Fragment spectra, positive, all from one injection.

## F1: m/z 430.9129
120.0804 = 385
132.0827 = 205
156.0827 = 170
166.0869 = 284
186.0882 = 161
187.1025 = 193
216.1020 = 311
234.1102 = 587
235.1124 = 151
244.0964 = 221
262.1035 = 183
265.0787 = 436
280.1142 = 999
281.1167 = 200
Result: Low-mass fragments fit 166.0869 C9H12NO2+, 120.0804 C8H10N+. Commonly read as 120.0804 (phenylalanine immonium), though other structures fit. No formula scored well. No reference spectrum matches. Retention time: 32 s.

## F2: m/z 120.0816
77.0394 = 79 (C6H5+ loss of C2H5N)
91.0561 = 275
92.0798 = 49
102.0448 = 71
103.0537 = 999 (C8H7+ loss of NH3)
104.0582 = 88
118.0657 = 148
120.0804 = 98 (C8H10N+ precursor)
Result: The ion is C8H10N+. This scan alone may not settle the call. Confidence 0.93. Retention time: 33 s.

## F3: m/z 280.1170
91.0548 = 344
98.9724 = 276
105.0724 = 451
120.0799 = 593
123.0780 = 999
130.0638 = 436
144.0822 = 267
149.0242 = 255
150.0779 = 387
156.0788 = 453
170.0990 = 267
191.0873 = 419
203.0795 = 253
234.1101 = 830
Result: Tentative composition C14H18NO5+. Some main peaks are unassigned, so the spectrum may be mixed. Retention time: 33 s.

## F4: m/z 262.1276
84.0462 = 306
84.0820 = 396
86.0965 = 156 (C5H12N+)
110.0694 = 163
120.0803 = 203 (C8H10N+)
130.0503 = 117 (C5H8NO3+)
130.0851 = 202 (C6H12NO2+)
132.1007 = 382 (C6H14NO2+)
134.0594 = 119 (C8H8NO+)
196.1410 = 130
197.1303 = 124
200.1266 = 219 (C10H18NO3+ loss of CH2O3)
216.1213 = 999 (C10H18NO4+ loss of CH2O2)
217.1247 = 114
Result: Tentative composition C11H20NO6+. Likely class: Carboxylic acids and derivatives. Confidence 0.55. Retention time: 37 s.

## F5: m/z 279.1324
91.0541 = 488 (C7H7+)
105.0689 = 188 (C8H9+)
116.0699 = 431 (C5H10NO2+)
117.0692 = 240 (C9H9+)
119.0491 = 254 (C8H7O+)
129.0693 = 136 (C10H9+)
136.0754 = 999 (C8H10NO+)
149.0210 = 119
179.0837 = 137
191.0853 = 432
193.0969 = 130 (C10H13N2O2+ loss of C4H6O2)
205.1009 = 163
218.1065 = 174
233.1308 = 216
Result: [M+H]+ of C14H18N2O4; a weak lead is tyrosyl-proline, NC(Cc1ccc(O)cc1)C(=O)N1CCCC1C(=O)O or something close to it. Likely class: Carboxylic acids and derivatives. Confidence 0.59. Retention time: 42 s.
Ranked candidates for C14H18N2O4 [M+H]+: tyrosyl-proline, NC(Cc1ccc(O)cc1)C(=O)N1CCCC1C(=O)O (10%) | none of these (90%)

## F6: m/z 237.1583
95.0499 = 77 (C6H7O+)
104.9597 = 75
105.0716 = 68
107.0489 = 999 (C7H7O+)
120.0795 = 114 (C8H10N+)
121.0672 = 78
129.1032 = 103
144.0727 = 70
162.0542 = 70
198.9319 = 117
220.1305 = 202
222.0059 = 92
234.9524 = 158
235.1428 = 89
Result: Tentative composition C13H21N2O2+. This scan alone may not settle the call. Confidence 0.87. Retention time: 44 s.
Ranked candidates for C13H20N2O2 [M+H]+: N-(4-aminobutyl)-3-(4-hydroxyphenyl)propanimidic acid, NCCCCNC(=O)CCc1ccc(O)cc1 (12%) | none of these (88%)

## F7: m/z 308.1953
110.0631 = 102
137.1065 = 865 (C8H13N2+)
152.0728 = 98
165.0537 = 109 (C9H9O3+)
203.9912 = 199
205.1710 = 127
221.1635 = 392 (C13H21N2O+ loss of C3H5NO2)
222.0049 = 162
236.0226 = 150
262.1890 = 279 (C15H24N3O+ loss of CH2O2)
264.2054 = 375 (C15H26N3O+ loss of CO2)
266.1841 = 364 (C14H24N3O2+ loss of C2H2O)
267.1874 = 118
308.1943 = 999 (C16H26N3O3+ precursor)
Result: Ion C16H26N3O3+, likely [M+H]+ of C16H25N3O3; structure open. This scan alone may not settle the call. Confidence 0.76. Retention time: 44 s.

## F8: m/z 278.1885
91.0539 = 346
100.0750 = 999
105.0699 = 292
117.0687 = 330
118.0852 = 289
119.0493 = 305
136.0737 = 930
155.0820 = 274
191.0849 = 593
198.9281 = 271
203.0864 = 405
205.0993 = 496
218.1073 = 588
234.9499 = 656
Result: The ion is C20H24N+. This scan alone may not settle the call. Some main peaks are unassigned, so the spectrum may be mixed. Retention time: 45 s.

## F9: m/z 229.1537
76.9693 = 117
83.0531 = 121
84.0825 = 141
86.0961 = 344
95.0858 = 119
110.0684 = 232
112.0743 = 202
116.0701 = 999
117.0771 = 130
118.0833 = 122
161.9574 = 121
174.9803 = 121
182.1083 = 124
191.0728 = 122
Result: The ion is C11H21N2O3+. This scan alone may not settle the call. Retention time: 47 s.

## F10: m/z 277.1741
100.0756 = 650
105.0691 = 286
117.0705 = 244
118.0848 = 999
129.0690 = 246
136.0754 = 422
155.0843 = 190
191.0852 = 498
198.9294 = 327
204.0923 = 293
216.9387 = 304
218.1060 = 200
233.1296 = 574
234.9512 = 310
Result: Low-mass fragments fit 118.0848 C5H12NO2+, 117.0705 C9H9+. No formula scored well. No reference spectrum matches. Retention time: 47 s.

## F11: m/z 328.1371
103.0557 = 239
105.0695 = 252 (C8H9+)
116.0694 = 194 (C5H10NO2+)
120.0805 = 999 (C8H10N+)
121.0863 = 190
124.0752 = 186 (C7H10NO+)
127.0846 = 154
132.0796 = 218 (C9H10N+)
134.0946 = 300 (C9H12N+)
144.0802 = 323 (C10H10N+)
148.0737 = 336
162.0920 = 678 (C10H12NO+)
264.1213 = 250 (C14H18NO4+ loss of CH2O2 + H2O)
292.1167 = 164 (C15H18NO5+ loss of 2 H2O)
Result: Tentative composition C15H22NO7+. This scan alone may not settle the call. Confidence 0.67. Retention time: 51 s.

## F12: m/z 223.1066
95.0448 = 50
103.0537 = 155 (C8H7+)
104.0583 = 68
105.0738 = 75
107.0479 = 87 (C7H7O+)
120.0803 = 999 (C8H10N+)
121.0837 = 103
130.0616 = 57
144.0837 = 82
162.0558 = 68
166.9540 = 55
166.9746 = 56
174.9819 = 58
184.9701 = 63
Result: Ion C11H15N2O3+, likely [M+H]+ of C11H14N2O3; structure open. Confidence 0.77. Retention time: 51 s.

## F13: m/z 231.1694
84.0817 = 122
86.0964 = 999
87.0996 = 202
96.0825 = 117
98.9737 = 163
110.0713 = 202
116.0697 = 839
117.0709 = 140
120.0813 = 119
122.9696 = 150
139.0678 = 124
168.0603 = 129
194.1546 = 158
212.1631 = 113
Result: Ion C11H23N2O3+, likely [M+H]+ of C11H22N2O3; structure open. Retention time: 53 s.

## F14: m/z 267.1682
98.9743 = 75
110.0674 = 98
116.0685 = 83
120.0807 = 203 (C8H10N+)
122.0323 = 83
127.0413 = 102
137.0592 = 999 (C8H9O2+)
138.0616 = 108
144.0751 = 92
147.0443 = 79
150.0755 = 95
179.0691 = 231 (C10H11O3+ loss of C4H12N2)
204.0830 = 68
250.1421 = 125 (C14H20NO3+ loss of NH3)
Result: Ion C14H23N2O3+, likely [M+H]+ of C14H22N2O3; structure open. This scan alone may not settle the call. Confidence 0.74. Retention time: 54 s.

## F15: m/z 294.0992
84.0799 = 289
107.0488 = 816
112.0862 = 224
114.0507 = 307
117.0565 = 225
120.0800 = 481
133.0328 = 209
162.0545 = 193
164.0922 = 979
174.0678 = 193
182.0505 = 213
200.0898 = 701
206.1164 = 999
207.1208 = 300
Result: Low-mass fragments fit 120.0800 C8H10N+, 84.0799 C5H10N+. Commonly read as 120.0800 (phenylalanine immonium), 84.0799 (lysine or pipecolate immonium), though other structures fit. No formula scored well. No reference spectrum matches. Retention time: 57 s.

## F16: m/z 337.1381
118.0653 = 382 (C8H8N+)
129.1005 = 266 (C6H13N2O+)
130.0643 = 282 (C9H8N+)
136.0764 = 466 (C8H10NO+)
142.0497 = 463 (C6H8NO3+)
146.0598 = 999 (C9H8NO+)
156.0783 = 510
168.0791 = 278 (C12H10N+)
183.0918 = 318 (C12H11N2+)
188.0704 = 718 (C11H10NO2+)
228.0983 = 249
229.0955 = 236 (C13H13N2O2+)
246.1077 = 313
273.1257 = 292
Result: The ion is C16H21N2O6+. This scan alone may not settle the call. Confidence 0.91. Retention time: 58 s.

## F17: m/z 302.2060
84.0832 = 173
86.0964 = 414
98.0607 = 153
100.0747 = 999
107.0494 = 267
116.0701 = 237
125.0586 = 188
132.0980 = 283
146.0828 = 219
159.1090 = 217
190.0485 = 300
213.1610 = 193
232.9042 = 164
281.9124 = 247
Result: Tentative composition C14H28N3O4+. This spectrum alone may not be enough to confirm it. Retention time: 61 s.

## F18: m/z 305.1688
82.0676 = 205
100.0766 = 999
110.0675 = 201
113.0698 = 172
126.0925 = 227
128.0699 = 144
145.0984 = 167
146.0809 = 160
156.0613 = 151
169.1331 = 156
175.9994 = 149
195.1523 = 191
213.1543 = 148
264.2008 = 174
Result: Tentative composition C13H25N2O6+. This scan alone may not settle the call. Retention time: 61 s.

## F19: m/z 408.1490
134.0539 = 173
136.0388 = 251 (C7H6NO2+)
136.0757 = 421 (C8H10NO+)
140.0307 = 192
150.0555 = 179 (C8H8NO2+)
151.0388 = 679 (C8H7O3+)
175.1118 = 188 (C12H15O+)
178.0487 = 344 (C9H8NO3+)
179.0323 = 999 (C9H7O4+)
182.0481 = 207
196.0578 = 330
197.0457 = 186
238.0694 = 277
341.2363 = 388
Result: Tentative composition C16H26NO11+. This scan alone may not settle the call. Confidence 0.79. Retention time: 67 s.

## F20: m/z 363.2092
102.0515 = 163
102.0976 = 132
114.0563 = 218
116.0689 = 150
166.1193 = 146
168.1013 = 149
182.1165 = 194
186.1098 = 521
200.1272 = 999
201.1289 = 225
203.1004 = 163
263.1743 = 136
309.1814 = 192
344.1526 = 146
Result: Tentative composition C16H31N2O7+. This scan alone may not settle the call. Retention time: 69 s.

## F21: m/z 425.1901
166.0849 = 162 (C9H12NO2+)
178.0870 = 258 (C10H12NO2+)
187.1246 = 173
196.0960 = 439 (C10H14NO3+)
214.1071 = 786 (C10H16NO4+)
215.1085 = 210
232.1176 = 334 (C10H18NO5+)
263.1372 = 236 (C14H19N2O3+)
275.1316 = 240
292.1155 = 303 (C15H18NO5+)
331.2105 = 200
345.1427 = 169 (C18H21N2O5+ loss of C2H8O3)
389.1692 = 999 (C20H25N2O6+ loss of 2 H2O)
390.1712 = 319
Result: Tentative composition C20H29N2O8+. This scan alone may not settle the call. Confidence 0.71. Retention time: 71 s.

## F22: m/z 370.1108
77.0425 = 99
110.0711 = 132
130.0525 = 110
162.0537 = 999 (C9H8NO2+)
163.0615 = 129
174.0374 = 99
204.0632 = 105 (C11H10NO3+)
226.1123 = 107
230.0792 = 159 (C13H12NO3+)
247.9353 = 108
270.9821 = 144
287.0009 = 101
297.9887 = 185
354.8793 = 147
Result: Tentative composition C16H20NO9+. This scan alone may not settle the call. Confidence 0.75. Retention time: 77 s.

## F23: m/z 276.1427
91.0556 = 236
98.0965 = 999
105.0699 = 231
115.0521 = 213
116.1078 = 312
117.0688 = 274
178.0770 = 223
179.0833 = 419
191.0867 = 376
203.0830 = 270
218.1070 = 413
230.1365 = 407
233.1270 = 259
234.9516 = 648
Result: Tentative composition C12H22NO6+. This scan alone may not settle the call. Some main peaks are unassigned, so the spectrum may be mixed. Retention time: 77 s.

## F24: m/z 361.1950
99.0455 = 84
114.0676 = 71
150.0909 = 80 (C9H12NO+)
164.1068 = 192 (C10H14NO+)
182.1156 = 105 (C10H16NO2+)
186.1113 = 67 (C9H16NO3+)
200.1272 = 999 (C10H18NO3+)
201.1298 = 186
210.1075 = 84
214.1028 = 79
218.1372 = 132 (C10H20NO4+)
307.1666 = 238 (C16H23N2O4+ loss of 3 H2O)
309.1787 = 126
359.1996 = 96
Result: Tentative composition C16H29N2O7+. This scan alone may not settle the call. Confidence 0.81. Retention time: 79 s.

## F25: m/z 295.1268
84.0453 = 118 (C4H6NO+)
94.0686 = 85
103.0542 = 189 (C8H7+)
108.0426 = 183
120.0805 = 999 (C8H10N+)
121.0803 = 114
126.0535 = 186 (C6H8NO2+)
130.0480 = 118 (C5H8NO3+)
136.0735 = 157
166.0848 = 88 (C9H12NO2+)
184.0673 = 92
186.0902 = 215 (C12H12NO+)
216.0900 = 88
232.0952 = 89 (C13H14NO3+ loss of CH5NO2)
Result: Tentatively Glutamylphenylalanine, NC(CCC(=O)NC(Cc1ccccc1)C(=O)O)C(=O)O (C14H18N2O5, [M+H]+). Confidence 0.58. Retention time: 84 s.
Ranked candidates for C14H18N2O5 [M+H]+: Glutamylphenylalanine, NC(CCC(=O)NC(Cc1ccccc1)C(=O)O)C(=O)O (58%) | none of these (42%)

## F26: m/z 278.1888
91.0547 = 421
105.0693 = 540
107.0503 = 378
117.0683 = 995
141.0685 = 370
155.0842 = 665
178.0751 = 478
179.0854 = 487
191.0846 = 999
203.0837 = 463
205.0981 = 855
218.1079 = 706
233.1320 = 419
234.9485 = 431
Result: Tentative composition C20H24N+. Some main peaks are unassigned, so the spectrum may be mixed. Retention time: 87 s.

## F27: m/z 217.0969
104.0492 = 69 (C7H6N+)
107.0496 = 222 (C7H7O+)
128.0623 = 61
130.0663 = 59
143.0726 = 274
144.0797 = 999 (C10H10N+ loss of C2H3NO2)
145.0837 = 190
162.0561 = 130
176.9312 = 91
186.0391 = 65
186.9258 = 65
191.9928 = 60
194.9412 = 97
202.0172 = 55
Result: Ion C12H13N2O2+, likely [M+H]+ of C12H12N2O2; structure open. Confidence 0.82. Retention time: 90 s.

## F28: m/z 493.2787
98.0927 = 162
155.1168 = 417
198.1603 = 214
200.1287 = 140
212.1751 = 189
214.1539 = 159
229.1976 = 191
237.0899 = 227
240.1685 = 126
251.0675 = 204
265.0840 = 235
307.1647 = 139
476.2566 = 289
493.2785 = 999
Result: No formula scored well. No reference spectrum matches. Retention time: 91 s.

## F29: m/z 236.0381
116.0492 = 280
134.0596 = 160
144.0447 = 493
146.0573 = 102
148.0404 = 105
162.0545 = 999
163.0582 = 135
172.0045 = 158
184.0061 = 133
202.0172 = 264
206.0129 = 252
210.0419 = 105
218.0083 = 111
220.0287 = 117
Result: Low-mass fragments fit 116.0492 C8H6N+. Tentative formulas, best first: C11H10NO3S+, score 0.35. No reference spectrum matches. Retention time: 92 s.

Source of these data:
Organism or sample type: Mus musculus
Instrument: maXis
Study design: Fecal metabolomics of young male mice given human milk oligosaccharides or related oligosaccharides (2FL, 3SL, 6SL, GOS, pooled HMO) in drinking water. Feces were sampled before, during and after treatment to follow the metabolic effect over time.
Treatment: 3SL in drinking water
Material: feces
Treatment stage: Treatment
Method: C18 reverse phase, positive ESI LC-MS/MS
Time: day of treatment: d5
